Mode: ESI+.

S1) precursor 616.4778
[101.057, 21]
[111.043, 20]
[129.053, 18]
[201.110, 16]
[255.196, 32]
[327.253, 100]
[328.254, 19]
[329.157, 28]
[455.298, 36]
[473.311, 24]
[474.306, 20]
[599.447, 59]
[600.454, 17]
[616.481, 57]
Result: Ion formula C34H66NO8+; adduct and structure open. Class: Fatty Acyls. A better scan would help confirm this. RT 9.0 min.
Annotated peaks: m/z 101.057 C5H9O2+ | m/z 111.043 C6H7O2+ | m/z 129.053 C6H9O3+ | m/z 201.110 C10H17O4+ | m/z 327.253 C19H35O4+ | m/z 329.157 C16H25O7+ | m/z 473.311 C25H45O8+ | m/z 474.306 C24H44NO8+ | m/z 599.447 C34H63O8+ | m/z 616.481 precursor

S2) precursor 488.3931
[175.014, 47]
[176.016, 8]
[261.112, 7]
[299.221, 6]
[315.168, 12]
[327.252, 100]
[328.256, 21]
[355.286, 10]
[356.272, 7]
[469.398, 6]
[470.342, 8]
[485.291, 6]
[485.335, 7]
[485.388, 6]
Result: Ion formula probably C27H54NO6+. RT 9.1 min.
Annotated peaks: m/z 299.221 C17H31O4+ | m/z 327.252 C19H35O4+

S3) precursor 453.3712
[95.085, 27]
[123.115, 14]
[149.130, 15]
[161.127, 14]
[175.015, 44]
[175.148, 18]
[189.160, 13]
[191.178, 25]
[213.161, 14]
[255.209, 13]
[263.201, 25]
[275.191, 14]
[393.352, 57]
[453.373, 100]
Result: Ion formula probably C31H49O2+. RT 9.1 min.
Annotated peaks: m/z 95.085 C7H11+ | m/z 123.115 C9H15+ | m/z 149.130 C11H17+ | m/z 175.148 C13H19+ | m/z 191.178 C14H23+ | m/z 213.161 C16H21+ | m/z 255.209 C19H27+ | m/z 263.201 C17H27O2+ | m/z 393.352 C29H45+ | m/z 453.373 precursor

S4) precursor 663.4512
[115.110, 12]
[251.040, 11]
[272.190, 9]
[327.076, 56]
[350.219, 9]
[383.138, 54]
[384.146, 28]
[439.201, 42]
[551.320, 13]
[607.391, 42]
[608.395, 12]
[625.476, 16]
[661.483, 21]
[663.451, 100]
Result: Ion formula C42H64O4P+; adduct and structure open. A better scan would help confirm this. RT 9.0 min.
Annotated peaks: m/z 115.110 C7H15O+ | m/z 383.138 C22H24O4P+ | m/z 439.201 C26H32O4P+ | m/z 551.320 C34H48O4P+ | m/z 607.391 C38H56O4P+ | m/z 663.451 precursor
Ranked candidates for C42H63O4P [M+H]+: Tris(2,4-di-tert-butylphenyl)phosphate, CC(C)(C)c1ccc(OP(=O)(Oc2ccc(C(C)(C)C)cc2C(C)(C)C)Oc2ccc(C(C)(C)C)cc2C(C)(C)C)c(C(C)(C)C)c1: 0.15 | not listed: 0.85

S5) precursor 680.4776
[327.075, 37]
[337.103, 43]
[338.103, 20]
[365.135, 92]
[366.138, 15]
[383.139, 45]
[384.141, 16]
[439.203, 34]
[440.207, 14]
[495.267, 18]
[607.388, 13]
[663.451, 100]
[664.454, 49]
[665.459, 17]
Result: [M+NH4]+ of C42H63O4P, probably Tris(2,4-di-tert-butylphenyl)phosphate, CC(C)(C)c1ccc(OP(=O)(Oc2ccc(C(C)(C)C)cc2C(C)(C)C)Oc2ccc(C(C)(C)C)cc2C(C)(C)C)c(C(C)(C)C)c1. RT 9.0 min.
Annotated peaks: m/z 383.139 C22H24O4P+ | m/z 439.203 C26H32O4P+ | m/z 495.267 C30H40O4P+ | m/z 607.388 C38H56O4P+ | m/z 663.451 C42H64O4P+
Ranked candidates for C42H63O4P [M+NH4]+: Tris(2,4-di-tert-butylphenyl)phosphate, CC(C)(C)c1ccc(OP(=O)(Oc2ccc(C(C)(C)C)cc2C(C)(C)C)Oc2ccc(C(C)(C)C)cc2C(C)(C)C)c(C(C)(C)C)c1: 0.81 | not listed: 0.19

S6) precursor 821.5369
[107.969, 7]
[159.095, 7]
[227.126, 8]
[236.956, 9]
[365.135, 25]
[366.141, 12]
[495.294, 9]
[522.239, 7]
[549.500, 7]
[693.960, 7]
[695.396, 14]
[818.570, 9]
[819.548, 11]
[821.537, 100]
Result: Ion formula probably C44H78NaO12+. This ion alone may not settle the call. RT 9.0 min.
Annotated peaks: m/z 695.396 C35H60NaO12+ | m/z 821.537 precursor

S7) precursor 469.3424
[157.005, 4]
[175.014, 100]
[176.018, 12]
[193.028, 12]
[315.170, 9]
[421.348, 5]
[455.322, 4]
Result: Likely formula C27H49O4P ([M+H]+, ion C27H50O4P+). RT 9.1 min.
Annotated peaks: m/z 157.005 C6H6O3P+ | m/z 175.014 C6H8O4P+ | m/z 315.170 C16H28O4P+ | m/z 455.322 C26H48O4P+
Ranked candidates for C27H49O4P [M+H]+: CC(C)CCCCCCCCOP(=O)(OCCCCCCCC(C)C)Oc1ccccc1 (in silico): 0.13 | CCCCCCCCCCCOP(=O)(OCCCCCCCCCC)Oc1ccccc1 (in silico): 0.06 | not listed: 0.81

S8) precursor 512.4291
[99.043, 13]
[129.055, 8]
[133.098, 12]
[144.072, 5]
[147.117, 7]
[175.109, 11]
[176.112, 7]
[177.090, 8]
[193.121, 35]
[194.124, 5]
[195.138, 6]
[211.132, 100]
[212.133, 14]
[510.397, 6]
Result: Ion formula probably C30H58NO5+. RT 8.9 min.
Annotated peaks: m/z 99.043 C5H7O2+ | m/z 129.055 C6H9O3+ | m/z 147.117 C11H15+ | m/z 175.109 C12H15O+ | m/z 177.090 C11H13O2+ | m/z 193.121 C12H17O2+ | m/z 195.138 C12H19O2+ | m/z 211.132 C12H19O3+

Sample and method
Sample origin: Homo sapiens
Instrument: maXis
Material: skin swab
Data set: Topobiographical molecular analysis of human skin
